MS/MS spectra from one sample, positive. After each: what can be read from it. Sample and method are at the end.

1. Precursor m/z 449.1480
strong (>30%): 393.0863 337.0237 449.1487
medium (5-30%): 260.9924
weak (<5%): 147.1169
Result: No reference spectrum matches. Formula candidates: C20H25N4O6S+ 0.11. Precursor loses C4H8 to 393.0863. It comes off at 307 s.

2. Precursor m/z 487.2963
strong (>30%): 375.1718 [C21H28O4P+]
medium (5-30%): 319.1092 [C17H20O4P+] 431.2345 [C25H36O4P+ loss of C4H8]
Result: [M+H]+ of C29H43O4P; best candidate, uncertain: CC(C)(C)c1cc2c(c(C(C)(C)C)c1)OP(=O)(O)Oc1c(cc(C(C)(C)C)cc1C(C)(C)C)C2. It comes off at 311 s.
Chance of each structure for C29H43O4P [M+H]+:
  CC(C)(C)c1cc2c(c(C(C)(C)C)c1)OP(=O)(O)Oc1c(cc(C(C)(C)C)cc1C(C)(C)C)C2: 0.54
  CC(C)(C)c1ccc2c(C(C)(C)C)c1Cc1c(C(C)(C)C)ccc(c1C(C)(C)C)OP(=O)(O)O2: 0.04
  COP1(=O)Oc2c(cc(C(C)(C)C)cc2C(C)(C)C)-c2cc(C(C)(C)C)cc(C(C)(C)C)c2O1: 0.04
  CC(C)(C)c1cc2c(c(C(C)(C)C)c1)Cc1c(cc(C(C)(C)C)cc1C(C)(C)C)OP(=O)(O)O2: 0.04
  not listed: 0.34

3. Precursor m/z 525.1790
strong (>30%): 469.1176 [C21H27O8P2+ loss of C4H8] 337.0237 [C11H15O8P2+] 413.0548 [C17H19O8P2+] 525.1810 [precursor]
medium (5-30%): 239.0468
weak (<5%): 147.1169
Result: Best ion formula, uncertain: C25H35O8P2+. It comes off at 313 s.
Chance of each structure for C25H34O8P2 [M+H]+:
  CC(C)(C)c1ccc(OP2(=O)OCC3(COP(=O)(Oc4ccccc4)OC3)CO2)c(C(C)(C)C)c1 (in silico): 0.13
  not listed: 0.87

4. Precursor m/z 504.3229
strong (>30%): 375.1720 [C21H28O4P+] 431.2345 [C25H36O4P+ loss of C4H11N]
medium (5-30%): 487.2970 [C29H44O4P+ loss of NH3] 319.1089 [C17H20O4P+]
weak (<5%): 448.1721 217.0991
Result: Best ion formula, uncertain: C29H47NO4P+. It comes off at 326 s.
Chance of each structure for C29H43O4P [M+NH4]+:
  CC(C)(C)c1cc2c(c(C(C)(C)C)c1)OP(=O)(O)Oc1c(cc(C(C)(C)C)cc1C(C)(C)C)C2: 0.47
  not listed: 0.53

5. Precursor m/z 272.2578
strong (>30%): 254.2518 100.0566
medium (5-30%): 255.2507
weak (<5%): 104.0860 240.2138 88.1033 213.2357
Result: Best ion formula, uncertain: C16H34NO2+. Some main peaks are unassigned, so the spectrum may be mixed. It comes off at 331 s.

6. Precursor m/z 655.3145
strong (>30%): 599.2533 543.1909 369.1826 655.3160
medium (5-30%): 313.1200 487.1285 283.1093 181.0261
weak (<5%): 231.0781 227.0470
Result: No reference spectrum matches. Formula candidates: C40H44N2NaO5+ 0.34. Precursor loses C4H8 to 599.2533. It comes off at 333 s.

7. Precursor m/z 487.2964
strong (>30%): 375.1720 [C21H28O4P+]
medium (5-30%): 319.1093 [C17H20O4P+] 431.2346 [C25H36O4P+ loss of C4H8]
Result: [M+H]+ of C29H43O4P; best candidate, uncertain: CC(C)(C)c1cc2c(c(C(C)(C)C)c1)OP(=O)(O)Oc1c(cc(C(C)(C)C)cc1C(C)(C)C)C2. Class: Organic phosphoric acids and derivatives. It comes off at 337 s.
Chance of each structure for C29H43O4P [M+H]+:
  CC(C)(C)c1cc2c(c(C(C)(C)C)c1)OP(=O)(O)Oc1c(cc(C(C)(C)C)cc1C(C)(C)C)C2: 0.54
  CC(C)(C)c1ccc2c(C(C)(C)C)c1Cc1c(C(C)(C)C)ccc(c1C(C)(C)C)OP(=O)(O)O2: 0.04
  COP1(=O)Oc2c(cc(C(C)(C)C)cc2C(C)(C)C)-c2cc(C(C)(C)C)cc(C(C)(C)C)c2O1: 0.04
  CC(C)(C)c1cc2c(c(C(C)(C)C)c1)Cc1c(cc(C(C)(C)C)cc1C(C)(C)C)OP(=O)(O)O2: 0.04
  not listed: 0.34

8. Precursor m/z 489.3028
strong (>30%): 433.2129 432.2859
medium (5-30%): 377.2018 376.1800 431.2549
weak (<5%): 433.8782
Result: Best ion formula, uncertain: C29H44O4P+. The selected precursor is its M+2 isotope peak. It comes off at 343 s.

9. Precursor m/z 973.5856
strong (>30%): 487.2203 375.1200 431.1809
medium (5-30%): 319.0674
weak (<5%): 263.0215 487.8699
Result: Best ion formula, uncertain: C58H87O8P2+. This scan alone may not settle the call. It comes off at 343 s.
Chance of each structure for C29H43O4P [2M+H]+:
  CC(C)(C)c1cc2c(c(C(C)(C)C)c1)OP(=O)(O)Oc1c(cc(C(C)(C)C)cc1C(C)(C)C)C2: 0.30
  not listed: 0.70

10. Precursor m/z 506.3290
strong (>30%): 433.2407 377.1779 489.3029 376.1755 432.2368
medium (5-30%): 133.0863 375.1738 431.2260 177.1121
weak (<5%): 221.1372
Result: Best ion formula, uncertain: C29H47NO4P+. The selected precursor is its M+2 isotope peak. It comes off at 345 s.

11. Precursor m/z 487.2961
strong (>30%): 375.1720 [C21H28O4P+]
medium (5-30%): 319.1094 [C17H20O4P+] 431.2348 [C25H36O4P+ loss of C4H8]
Result: [M+H]+ of C29H43O4P; best candidate, uncertain: CC(C)(C)c1cc2c(c(C(C)(C)C)c1)OP(=O)(O)Oc1c(cc(C(C)(C)C)cc1C(C)(C)C)C2. It comes off at 364 s.
Chance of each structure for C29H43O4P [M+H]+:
  CC(C)(C)c1cc2c(c(C(C)(C)C)c1)OP(=O)(O)Oc1c(cc(C(C)(C)C)cc1C(C)(C)C)C2: 0.54
  CC(C)(C)c1ccc2c(C(C)(C)C)c1Cc1c(C(C)(C)C)ccc(c1C(C)(C)C)OP(=O)(O)O2: 0.04
  COP1(=O)Oc2c(cc(C(C)(C)C)cc2C(C)(C)C)-c2cc(C(C)(C)C)cc(C(C)(C)C)c2O1: 0.04
  CC(C)(C)c1cc2c(c(C(C)(C)C)c1)Cc1c(cc(C(C)(C)C)cc1C(C)(C)C)OP(=O)(O)O2: 0.04
  not listed: 0.34

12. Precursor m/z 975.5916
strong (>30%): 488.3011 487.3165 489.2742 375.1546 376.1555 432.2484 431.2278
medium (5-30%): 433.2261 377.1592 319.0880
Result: Best ion formula, uncertain: C58H87O8P2+. The selected precursor is its M+2 isotope peak. It comes off at 367 s.

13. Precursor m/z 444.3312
strong (>30%): 315.1802 [C16H27O6+] 133.0860 165.0910 [C10H13O2+] 121.0647 [C8H9O+] 277.2164
medium (5-30%): 209.1173 [C12H17O3+] 233.1900 [C16H25O+] 427.3050 [C24H43O6+ loss of NH3] 177.1121 147.0806 [C10H11O+]
Result: Likely CC(C)(C)CC(C)(C)c1ccc(OCCOCCOCCOCCOCCO)cc1 (C24H42O6, [M+NH4]+). It comes off at 371 s.
Chance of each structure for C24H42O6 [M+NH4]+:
  CC(C)(C)CC(C)(C)c1ccc(OCCOCCOCCOCCOCCO)cc1: 0.71
  CCCCCC(C)(C)c1ccc(OCCOCCOCCOCCOCCO)cc1: 0.04
  not listed: 0.25

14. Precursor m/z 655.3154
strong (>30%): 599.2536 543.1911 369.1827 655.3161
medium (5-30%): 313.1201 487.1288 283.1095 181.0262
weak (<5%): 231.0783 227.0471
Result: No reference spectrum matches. Formula candidates: C40H44N2NaO5+ 0.32. Precursor loses C4H8 to 599.2536. It comes off at 372 s.

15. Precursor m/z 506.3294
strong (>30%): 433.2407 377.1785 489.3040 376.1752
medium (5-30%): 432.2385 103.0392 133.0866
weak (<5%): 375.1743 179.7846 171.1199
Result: Best ion formula, uncertain: C29H47NO4P+. The selected precursor is its M+2 isotope peak. It comes off at 373 s.

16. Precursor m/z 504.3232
strong (>30%): 375.1721 [C21H28O4P+] 431.2347 [C25H36O4P+ loss of C4H11N]
medium (5-30%): 487.2971 [C29H44O4P+ loss of NH3] 319.1099 [C17H20O4P+]
Result: [M+NH4]+ of C29H43O4P; best candidate, uncertain: CC(C)(C)c1cc2c(c(C(C)(C)C)c1)OP(=O)(O)Oc1c(cc(C(C)(C)C)cc1C(C)(C)C)C2. It comes off at 375 s.
Chance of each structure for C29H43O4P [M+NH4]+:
  CC(C)(C)c1cc2c(c(C(C)(C)C)c1)OP(=O)(O)Oc1c(cc(C(C)(C)C)cc1C(C)(C)C)C2: 0.62
  not listed: 0.38

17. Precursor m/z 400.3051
strong (>30%): 271.1540 [C14H23O5+] 165.0910 [C10H13O2+]
medium (5-30%): 121.0647 [C8H9O+] 133.0860 209.1173 [C12H17O3+] 277.2161 233.1900
weak (<5%): 183.1018 [C10H15O3+] 177.1121 147.0808 [C10H11O+]
Result: [M+NH4]+ of C22H38O5; best candidate, uncertain: Triton X-45(n=4), CC(C)(C)CC(C)(C)c1ccc(OCCOCCOCCOCCO)cc1. It comes off at 376 s.
Chance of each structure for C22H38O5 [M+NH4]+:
  Triton X-45(n=4), CC(C)(C)CC(C)(C)c1ccc(OCCOCCOCCOCCO)cc1: 0.64
  CCCCCC(C)(C)c1ccc(OCCOCCOCCOCCO)cc1: 0.04
  not listed: 0.32

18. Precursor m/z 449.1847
strong (>30%): 117.0099 243.0183 [C6H13O6P2+] 147.0207 [C5H8O3P+]
medium (5-30%): 165.0311 [C5H10O4P+] 417.1590 [C19H31O6P2+ loss of CH4O] 213.0078 [C5H11O5P2+] 179.0468 [C6H12O4P+] 361.0966 [C15H23O6P2+ loss of C5H12O] 149.0362 [C5H10O3P+] 353.1880 [C19H30O4P+ loss of CH5O3P]
Result: Best ion formula, uncertain: C20H35O7P2+. It comes off at 377 s.

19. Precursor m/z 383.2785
strong (>30%): 121.0648 [C8H9O+] 165.0911 [C10H13O2+] 271.1540 [C14H23O5+] 133.0860
medium (5-30%): 209.1172 [C12H17O3+] 233.1900 [C16H25O+] 277.2164 [C18H29O2+] 147.0806 [C10H11O+] 177.1121 183.1017 [C10H15O3+]
Result: Likely Triton X-45(n=4), CC(C)(C)CC(C)(C)c1ccc(OCCOCCOCCOCCO)cc1 (C22H38O5, [M+H]+). Class: Benzene and substituted derivatives. It comes off at 377 s.
Chance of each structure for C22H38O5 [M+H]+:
  Triton X-45(n=4), CC(C)(C)CC(C)(C)c1ccc(OCCOCCOCCOCCO)cc1: 0.75
  not listed: 0.25

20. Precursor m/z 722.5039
strong (>30%): 133.0860 [C6H13O3+] 291.2321 [C19H31O2+] 247.2059 [C17H27O+]
medium (5-30%): 177.1122 [C8H17O4+] 165.0912 [C10H13O2+] 121.0648 [C8H9O+] 147.0806 [C10H11O+] 131.0705 [C6H11O3+] 273.2217 [C19H29O+] 149.0962 [C10H13O+]
Result: [M+NH4]+ of C37H68O12; a weak lead is CCCCCCCCCc1ccc(OCCOCCOCCOCCOCCOCCOCCOCCOCCOCCOCCO)cc1 or something close to it. It comes off at 378 s.
Chance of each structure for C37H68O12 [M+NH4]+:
  CCCCCCCCCc1ccc(OCCOCCOCCOCCOCCOCCOCCOCCOCCOCCOCCO)cc1: 0.39
  CCCCCCC(C)(C)c1ccc(OCCOCCOCCOCCOCCOCCOCCOCCOCCOCCOCCO)cc1: 0.05
  CCC(C)CCC(CC)c1ccc(OCCOCCOCCOCCOCCOCCOCCOCCOCCOCCOCCO)cc1: 0.05
  CCCCCC(C)(CC)c1ccc(OCCOCCOCCOCCOCCOCCOCCOCCOCCOCCOCCO)cc1: 0.04
  not listed: 0.47

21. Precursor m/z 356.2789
strong (>30%): 227.1278 [C12H19O4+] 165.0910 [C10H13O2+] 121.0647 [C8H9O+]
medium (5-30%): 133.0859
weak (<5%): 139.0754 [C8H11O2+] 209.1173 183.1015 147.0804
Result: [M+NH4]+ of C20H34O4; a weak lead is CC(C)(C)CC(C)(C)c1ccc(OCCOCCOCCO)cc1 or something close to it. It comes off at 379 s.
Chance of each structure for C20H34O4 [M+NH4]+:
  CC(C)(C)CC(C)(C)c1ccc(OCCOCCOCCO)cc1: 0.41
  CCCCCC(C)(C)c1ccc(OCCOCCOCCO)cc1: 0.06
  not listed: 0.53

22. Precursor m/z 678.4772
strong (>30%): 133.0859 [C6H13O3+] 291.2319 [C19H31O2+] 247.2057 [C17H27O+]
medium (5-30%): 177.1121 [C8H17O4+] 165.0910 [C10H13O2+] 121.0647 [C8H9O+] 147.0805 [C10H11O+] 209.1172 [C12H17O3+] 273.2214 [C19H29O+] 131.0703 [C6H11O3+]
Result: [M+NH4]+ of C35H64O11; a weak lead is CCCCCCCCCc1ccc(OCCOCCOCCOCCOCCOCCOCCOCCOCCOCCO)cc1 or something close to it. This scan alone may not settle the call. It comes off at 382 s.
Chance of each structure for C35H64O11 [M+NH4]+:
  CCCCCCCCCc1ccc(OCCOCCOCCOCCOCCOCCOCCOCCOCCOCCO)cc1: 0.30
  CC(C)CC(C)CC(C)c1ccc(OCCOCCOCCOCCOCCOCCOCCOCCOCCOCCO)cc1: 0.05
  CCC(C)CCC(CC)c1ccc(OCCOCCOCCOCCOCCOCCOCCOCCOCCOCCO)cc1: 0.05
  CCCCCCC(C)(C)c1ccc(OCCOCCOCCOCCOCCOCCOCCOCCOCCOCCO)cc1: 0.03
  CC(C)CCCCCCc1ccc(OCCOCCOCCOCCOCCOCCOCCOCCOCCOCCO)cc1: 0.03
  not listed: 0.54

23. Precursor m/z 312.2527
strong (>30%): 183.1015 [C10H15O3+]
medium (5-30%): 121.0648 [C8H9O+] 165.0909 [C10H13O2+] 95.0488 [C6H7O+]
weak (<5%): 139.0744
Result: [M+NH4]+ of C18H30O3; best candidate, uncertain: NP-40, CC(C)(C)CC(C)(C)c1ccc(OCCOCCO)cc1. It comes off at 389 s.
Chance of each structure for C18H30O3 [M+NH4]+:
  NP-40, CC(C)(C)CC(C)(C)c1ccc(OCCOCCO)cc1: 0.50
  not listed: 0.50

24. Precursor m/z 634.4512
strong (>30%): 133.0859 [C6H13O3+] 291.2319 [C19H31O2+] 247.2057 [C17H27O+]
medium (5-30%): 165.0910 [C10H13O2+] 177.1121 [C8H17O4+] 121.0647 [C8H9O+] 147.0804 [C10H11O+] 209.1173 [C12H17O3+] 149.0962 [C10H13O+] 131.0703 [C6H11O3+]
Result: [M+NH4]+ of C33H60O10; best candidate, uncertain: Nonoxynol-9, CCCCCCCCCc1ccc(OCCOCCOCCOCCOCCOCCOCCOCCOCCO)cc1. It comes off at 390 s.
Chance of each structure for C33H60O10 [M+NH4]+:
  Nonoxynol-9, CCCCCCCCCc1ccc(OCCOCCOCCOCCOCCOCCOCCOCCOCCO)cc1: 0.52
  CCC(C)CCC(CC)c1ccc(OCCOCCOCCOCCOCCOCCOCCOCCOCCO)cc1: 0.07
  CCC(C)CC(C)(CC)c1ccc(OCCOCCOCCOCCOCCOCCOCCOCCOCCO)cc1: 0.06
  CCCCCCC(C)(C)c1ccc(OCCOCCOCCOCCOCCOCCOCCOCCOCCO)cc1: 0.05
  not listed: 0.30

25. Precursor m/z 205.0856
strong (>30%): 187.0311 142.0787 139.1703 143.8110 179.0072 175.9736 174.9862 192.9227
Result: Best ion formula, uncertain: C12H13O3+. This scan alone may not settle the call. It comes off at 391 s.

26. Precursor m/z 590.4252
strong (>30%): 133.0859 291.2319 [C19H31O2+] 247.2057 [C17H27O+] 165.0910 [C10H13O2+]
medium (5-30%): 121.0647 [C8H9O+] 177.1121 209.1171 [C12H17O3+] 147.0805 [C10H11O+] 273.2214 [C19H29O+] 447.2584 [C22H39O9+]
Result: [M+NH4]+ of C31H56O9; a weak lead is CCCCCCCCCc1ccc(OCCOCCOCCOCCOCCOCCOCCOCCO)cc1 or something close to it. This scan alone may not settle the call. It comes off at 393 s.
Chance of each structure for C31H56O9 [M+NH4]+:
  CCCCCCCCCc1ccc(OCCOCCOCCOCCOCCOCCOCCOCCO)cc1: 0.24
  CCCCCCC(C)(C)c1ccc(OCCOCCOCCOCCOCCOCCOCCOCCO)cc1: 0.16
  not listed: 0.60

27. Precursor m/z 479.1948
strong (>30%): 273.0289 [C7H15O7P2+] 117.0099 127.0154 [C2H8O4P+] 147.0207 [C5H8O3P+]
medium (5-30%): 179.0468 [C6H12O4P+] 243.0183 [C6H13O6P2+] 209.0573 [C7H14O5P+] 353.1879 [C19H30O4P+] 479.1959 [precursor] 323.1771 [C18H28O3P+]
Result: Ion C21H37O8P2+, likely [M+H]+ of C21H36O8P2; structure open. It comes off at 395 s.
Chance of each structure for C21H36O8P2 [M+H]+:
  COP(=O)(OC)OCC1(CO)COP(Oc2ccc(C(C)(C)C)cc2C(C)(C)C)OC1 (in silico): 0.13
  not listed: 0.87

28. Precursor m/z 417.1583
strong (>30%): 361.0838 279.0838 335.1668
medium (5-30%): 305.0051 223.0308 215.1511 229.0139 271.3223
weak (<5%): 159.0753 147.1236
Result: Best ion formula, uncertain: C19H31O6P2+. This scan alone may not settle the call. It comes off at 396 s.

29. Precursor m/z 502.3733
strong (>30%): 133.0860 291.2320 165.0911 [C10H13O2+] 121.0648 [C8H9O+] 247.2058 [C17H27O+] 359.2065 [C18H31O7+] 209.1173 [C12H17O3+]
medium (5-30%): 177.1122 147.0805 [C10H11O+] 485.3478 [C27H49O7+ loss of NH3]
Result: [M+NH4]+ of C27H48O7; a weak lead is CCCCCCCCCc1ccc(OCCOCCOCCOCCOCCOCCO)cc1 or something close to it. It comes off at 404 s.
Chance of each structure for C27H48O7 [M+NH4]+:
  CCCCCCCCCc1ccc(OCCOCCOCCOCCOCCOCCO)cc1: 0.37
  CCCCCCC(C)(C)c1ccc(OCCOCCOCCOCCOCCOCCO)cc1: 0.29
  CCC(C)CCC(CC)c1ccc(OCCOCCOCCOCCOCCOCCO)cc1: 0.04
  not listed: 0.30

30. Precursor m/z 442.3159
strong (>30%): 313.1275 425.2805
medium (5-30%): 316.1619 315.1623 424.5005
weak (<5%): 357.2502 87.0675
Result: Ion formula C24H44NO6+; adduct and structure open. This scan alone may not settle the call. Some main peaks are unassigned, so the spectrum may be mixed. It comes off at 406 s.

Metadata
Source: Homo sapiens
MS platform: LTQ Velos ETD
Material: cerebrospinal fluid
Clinical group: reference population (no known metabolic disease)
Method: lipidomics LC-MS/MS positive mode
Project: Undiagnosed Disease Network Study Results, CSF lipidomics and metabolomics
